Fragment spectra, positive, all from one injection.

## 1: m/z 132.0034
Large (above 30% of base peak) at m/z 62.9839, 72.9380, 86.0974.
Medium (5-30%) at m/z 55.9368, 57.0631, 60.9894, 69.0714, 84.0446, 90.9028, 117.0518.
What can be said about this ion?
Reads as inorganic or metal-containing ion. Estimated probability 0.80. RT = 416 s

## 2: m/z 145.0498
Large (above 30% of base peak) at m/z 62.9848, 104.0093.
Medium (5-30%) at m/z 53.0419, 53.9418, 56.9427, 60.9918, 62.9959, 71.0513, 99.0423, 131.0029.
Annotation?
Ion formula C6H9O4+; adduct and structure open. Much of the strong signal is not assigned to this ion. RT = 416 s

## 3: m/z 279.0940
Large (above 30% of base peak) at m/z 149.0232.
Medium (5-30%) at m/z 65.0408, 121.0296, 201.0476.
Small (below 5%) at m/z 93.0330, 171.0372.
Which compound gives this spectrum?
Ion formula C18H16OP+; adduct and structure open. Much of the strong signal is not assigned to this ion. RT = 417 s

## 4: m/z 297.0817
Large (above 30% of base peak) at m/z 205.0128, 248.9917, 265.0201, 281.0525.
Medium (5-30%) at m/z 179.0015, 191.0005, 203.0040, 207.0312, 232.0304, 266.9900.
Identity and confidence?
Reads as siloxane background ion. Estimated probability 0.95. RT = 418 s

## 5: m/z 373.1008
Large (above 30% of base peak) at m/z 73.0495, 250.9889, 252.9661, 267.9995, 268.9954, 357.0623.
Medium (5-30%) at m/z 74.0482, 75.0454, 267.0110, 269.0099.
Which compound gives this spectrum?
Small ions: 75.0454 C3H7O2+. RT = 422 s

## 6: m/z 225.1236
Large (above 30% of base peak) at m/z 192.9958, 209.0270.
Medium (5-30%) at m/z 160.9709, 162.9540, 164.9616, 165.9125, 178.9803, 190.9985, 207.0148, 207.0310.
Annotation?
Ion formula C11H17N2O3+; adduct and structure open. This ion alone may not settle the call. Much of the strong signal is not assigned to this ion. RT = 430 s

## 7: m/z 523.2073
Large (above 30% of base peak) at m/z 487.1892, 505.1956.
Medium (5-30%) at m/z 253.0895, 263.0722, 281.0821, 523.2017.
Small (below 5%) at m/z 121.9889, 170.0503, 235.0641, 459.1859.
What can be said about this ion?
Neutral losses: H2O to 505.1956, 2 H2O to 487.1892. Formula candidates: C20H35N4O10S+ 0.15. RT = 430 s

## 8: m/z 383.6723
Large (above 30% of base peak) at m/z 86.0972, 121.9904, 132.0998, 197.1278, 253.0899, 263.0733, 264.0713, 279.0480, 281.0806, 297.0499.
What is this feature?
Small ions: 86.0972 C5H12N+. Possible markers: 86.0972 (leucine or isoleucine immonium). RT = 433 s

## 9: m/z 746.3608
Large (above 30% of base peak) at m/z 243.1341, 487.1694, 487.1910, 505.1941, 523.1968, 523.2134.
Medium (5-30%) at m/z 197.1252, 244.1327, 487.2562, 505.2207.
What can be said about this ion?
Unassigned. RT = 433 s

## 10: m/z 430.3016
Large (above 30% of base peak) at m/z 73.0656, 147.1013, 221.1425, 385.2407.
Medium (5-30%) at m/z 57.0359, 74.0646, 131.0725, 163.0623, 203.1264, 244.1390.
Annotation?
Small ions: 73.0656 C4H9O+. RT = 438 s

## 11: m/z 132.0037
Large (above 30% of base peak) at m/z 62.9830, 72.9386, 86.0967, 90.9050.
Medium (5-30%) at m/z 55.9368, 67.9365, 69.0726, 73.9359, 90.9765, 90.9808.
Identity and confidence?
Reads as inorganic or metal-containing ion. Estimated probability 0.80. RT = 439 s

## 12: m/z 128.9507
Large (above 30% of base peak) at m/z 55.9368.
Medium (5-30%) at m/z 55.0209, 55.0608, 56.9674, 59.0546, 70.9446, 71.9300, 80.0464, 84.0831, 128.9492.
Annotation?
Reads as inorganic or metal-containing ion. Estimated probability 0.80. RT = 441 s

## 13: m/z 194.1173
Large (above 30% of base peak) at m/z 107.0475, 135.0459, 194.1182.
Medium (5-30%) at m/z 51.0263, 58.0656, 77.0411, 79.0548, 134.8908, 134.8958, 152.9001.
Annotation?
Best ion formula, uncertain: C11H16NO2+. The call may need more than this one scan. Much of the strong signal is not assigned to this ion. RT = 444 s

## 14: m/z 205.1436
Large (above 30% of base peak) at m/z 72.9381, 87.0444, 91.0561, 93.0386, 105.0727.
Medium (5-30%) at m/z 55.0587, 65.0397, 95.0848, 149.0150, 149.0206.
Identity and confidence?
C10H21O4+; most likely C10H20O4 as [M+H]+. No structure assigned. Much of the strong signal is not assigned to this ion. RT = 448 s

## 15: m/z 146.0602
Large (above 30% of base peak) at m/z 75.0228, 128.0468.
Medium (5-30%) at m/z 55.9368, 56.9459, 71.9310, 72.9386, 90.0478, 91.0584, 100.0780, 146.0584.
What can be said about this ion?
Ion formula C9H8NO+; adduct and structure open. RT = 450 s

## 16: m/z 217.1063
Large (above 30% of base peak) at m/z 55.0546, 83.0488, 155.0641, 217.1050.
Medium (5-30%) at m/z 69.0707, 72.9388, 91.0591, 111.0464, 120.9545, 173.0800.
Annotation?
Neutral losses: C6H10O5 to 55.0546. Small ions: 69.0707 C5H9+, 55.0546 C4H7+. RT = 451 s

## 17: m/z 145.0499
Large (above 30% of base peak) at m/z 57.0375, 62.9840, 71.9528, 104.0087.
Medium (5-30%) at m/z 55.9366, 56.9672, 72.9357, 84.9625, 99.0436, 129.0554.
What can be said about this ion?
Best ion formula, uncertain: C6H9O4+. Much of the strong signal is not assigned to this ion. RT = 452 s

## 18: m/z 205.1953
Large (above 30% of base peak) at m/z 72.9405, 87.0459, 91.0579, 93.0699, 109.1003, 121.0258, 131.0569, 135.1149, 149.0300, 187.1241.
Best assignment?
Ion formula C15H25+; adduct and structure open. Much of the strong signal is not assigned to this ion. RT = 452 s

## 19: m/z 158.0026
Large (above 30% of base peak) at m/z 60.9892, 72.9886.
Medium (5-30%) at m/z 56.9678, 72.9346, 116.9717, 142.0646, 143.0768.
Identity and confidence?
Reads as inorganic or metal-containing ion. Estimated probability 0.80. RT = 453 s

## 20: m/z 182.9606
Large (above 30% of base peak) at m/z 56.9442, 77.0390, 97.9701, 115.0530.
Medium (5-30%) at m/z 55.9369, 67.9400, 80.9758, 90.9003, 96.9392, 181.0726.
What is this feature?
Reads as inorganic or metal-containing ion. Estimated probability 0.80. RT = 453 s

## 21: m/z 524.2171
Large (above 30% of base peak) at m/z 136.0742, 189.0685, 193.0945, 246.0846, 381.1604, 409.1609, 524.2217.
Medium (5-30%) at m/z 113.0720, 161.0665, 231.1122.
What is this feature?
Small ions: 113.0720 C5H9N2O+. RT = 454 s

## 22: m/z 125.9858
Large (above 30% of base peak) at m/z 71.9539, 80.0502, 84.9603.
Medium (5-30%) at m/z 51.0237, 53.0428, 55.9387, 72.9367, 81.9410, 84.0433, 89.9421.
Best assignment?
Neutral losses: 3 H2O to 71.9539. Small ions: 51.0237 C4H3+. RT = 457 s

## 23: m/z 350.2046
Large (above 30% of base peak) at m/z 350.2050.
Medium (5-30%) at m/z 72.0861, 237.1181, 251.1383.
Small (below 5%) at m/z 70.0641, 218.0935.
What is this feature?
Best ion formula, uncertain: C16H29N3NaO4+. RT = 457 s

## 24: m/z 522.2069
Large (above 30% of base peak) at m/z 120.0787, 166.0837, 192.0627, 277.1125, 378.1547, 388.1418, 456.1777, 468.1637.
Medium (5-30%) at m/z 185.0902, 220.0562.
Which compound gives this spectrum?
No confident match or formula. RT = 459 s

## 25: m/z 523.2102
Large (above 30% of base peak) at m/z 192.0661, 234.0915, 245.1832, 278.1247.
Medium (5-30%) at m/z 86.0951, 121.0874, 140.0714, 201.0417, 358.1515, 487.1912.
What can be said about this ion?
Neutral losses: 2 H2O to 487.1912. Small ions: 140.0714 C7H10NO2+. RT = 459 s

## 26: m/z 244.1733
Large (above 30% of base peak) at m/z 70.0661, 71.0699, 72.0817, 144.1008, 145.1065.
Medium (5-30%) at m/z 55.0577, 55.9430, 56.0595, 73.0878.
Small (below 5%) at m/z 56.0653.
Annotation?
Small ions: 72.0817 C4H10N+, 70.0661 C4H8N+. Possible markers: 70.0661 (proline immonium). RT = 463 s

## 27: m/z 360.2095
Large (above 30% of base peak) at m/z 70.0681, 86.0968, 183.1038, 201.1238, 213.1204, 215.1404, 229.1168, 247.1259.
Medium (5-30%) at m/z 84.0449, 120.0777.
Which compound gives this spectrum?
Best ion formula, uncertain: C16H30N3O6+. Estimated probability 0.76. RT = 463 s.
Fragment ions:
84.0449 C4H6NO+
86.0968 C5H12N+
120.0777 C3H10N3O2+
183.1038 C13H13N+•
201.1238 C9H17N2O3+
215.1404 C10H19N2O3+
Possible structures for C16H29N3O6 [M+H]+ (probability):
Leu-Glu-Val, CC(C)CC(N)C(=O)NC(CCC(=O)O)C(=O)NC(C(=O)O)C(C)C (5%)
Ile-Glu-Val, CCC(C)C(N)C(=O)NC(CCC(=O)O)C(=O)NC(C(=O)O)C(C)C (4%)
Leu-Asp-Ile, CCC(C)C(NC(=O)C(CC(=O)O)NC(=O)C(N)CC(C)C)C(=O)O (3%)
none of these (88%)

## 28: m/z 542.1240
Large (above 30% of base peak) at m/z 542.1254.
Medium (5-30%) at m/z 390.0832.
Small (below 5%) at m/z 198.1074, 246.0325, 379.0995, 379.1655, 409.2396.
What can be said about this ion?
Formula candidates: C23H29NO10PS+ 0.49. RT = 464 s

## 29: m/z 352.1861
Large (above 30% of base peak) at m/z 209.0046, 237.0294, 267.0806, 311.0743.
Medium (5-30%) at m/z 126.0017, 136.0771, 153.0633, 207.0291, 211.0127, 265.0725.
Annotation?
Small ions: 136.0771 C8H10NO+. RT = 467 s

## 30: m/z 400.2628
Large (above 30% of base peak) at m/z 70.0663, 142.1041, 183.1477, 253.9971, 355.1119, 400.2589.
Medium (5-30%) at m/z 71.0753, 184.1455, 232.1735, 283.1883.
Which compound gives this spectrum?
Ion formula C19H35N4O5+; adduct and structure open. What was isolated is the M+1 isotope of that ion. RT = 468 s

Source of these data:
Source given for the study: vinegar
Mass spectrometer: Agilent 5977B,  TripleTOF5600
Material: commercial vinegar
Dataset: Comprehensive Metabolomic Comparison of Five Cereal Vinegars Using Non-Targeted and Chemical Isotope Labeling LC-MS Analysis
